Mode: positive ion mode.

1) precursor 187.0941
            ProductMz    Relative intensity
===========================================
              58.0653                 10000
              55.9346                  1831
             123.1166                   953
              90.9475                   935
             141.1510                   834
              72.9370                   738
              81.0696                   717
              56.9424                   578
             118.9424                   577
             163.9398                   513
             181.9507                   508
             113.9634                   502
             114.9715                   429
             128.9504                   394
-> Fragments with one fitting formula: 58.0653 C3H8N+. No confident formula. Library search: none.

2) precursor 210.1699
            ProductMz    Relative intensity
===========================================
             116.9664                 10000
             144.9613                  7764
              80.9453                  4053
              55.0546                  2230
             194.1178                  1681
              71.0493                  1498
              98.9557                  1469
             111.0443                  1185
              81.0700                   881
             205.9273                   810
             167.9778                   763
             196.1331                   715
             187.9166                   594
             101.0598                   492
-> No confident formula. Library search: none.

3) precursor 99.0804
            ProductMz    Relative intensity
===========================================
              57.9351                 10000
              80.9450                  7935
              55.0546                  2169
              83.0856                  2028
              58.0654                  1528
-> Ion C6H11O+, likely [M+H]+ of C6H10O; structure open.

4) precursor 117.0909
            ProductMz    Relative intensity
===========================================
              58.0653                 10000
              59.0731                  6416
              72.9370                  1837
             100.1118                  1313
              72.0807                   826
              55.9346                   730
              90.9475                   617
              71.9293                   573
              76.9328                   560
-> Ion formula probably C6H13O2+. The call may need more than this one scan. Much of the strong signal is not assigned to this ion.

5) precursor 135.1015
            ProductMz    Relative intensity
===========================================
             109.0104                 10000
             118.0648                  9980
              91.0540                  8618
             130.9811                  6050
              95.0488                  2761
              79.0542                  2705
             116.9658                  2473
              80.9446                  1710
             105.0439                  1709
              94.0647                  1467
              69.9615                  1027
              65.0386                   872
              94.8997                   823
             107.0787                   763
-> Ion formula probably C6H15O3+. Much of the strong signal is not assigned to this ion.

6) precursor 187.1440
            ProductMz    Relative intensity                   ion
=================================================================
              58.0653                 10000              C3H8N+
             187.1437                  5918 C9H19N2O2+ precursor
              55.9346                  1006
             123.1167                   781
             141.1509                   754
              81.0698                   597               C6H9+
              72.9371                   351
             124.1247                   351
              90.9475                   327
-> [M+H]+ of C9H18N2O2; best candidate, uncertain: 2,2,6,6-tetramethyl-4-nitropiperidine, CC1(C)CC([N+](=O)[O-])CC(C)(C)N1.
Candidates for C9H18N2O2 [M+H]+, with the chance of each: 2,2,6,6-tetramethyl-4-nitropiperidine, CC1(C)CC([N+](=O)[O-])CC(C)(C)N1 0.59; not listed 0.41

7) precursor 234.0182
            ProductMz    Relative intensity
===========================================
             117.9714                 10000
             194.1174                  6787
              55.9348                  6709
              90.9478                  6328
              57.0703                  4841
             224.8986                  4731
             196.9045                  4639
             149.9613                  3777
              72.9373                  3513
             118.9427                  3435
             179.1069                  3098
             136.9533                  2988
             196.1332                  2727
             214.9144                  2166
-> Reads as inorganic or metal-containing ion.

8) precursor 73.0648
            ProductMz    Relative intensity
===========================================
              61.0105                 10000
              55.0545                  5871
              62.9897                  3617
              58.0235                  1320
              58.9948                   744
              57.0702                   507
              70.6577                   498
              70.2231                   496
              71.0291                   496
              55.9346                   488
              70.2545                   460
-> Ion C4H9O+, likely [M+H]+ of C4H8O; structure open.
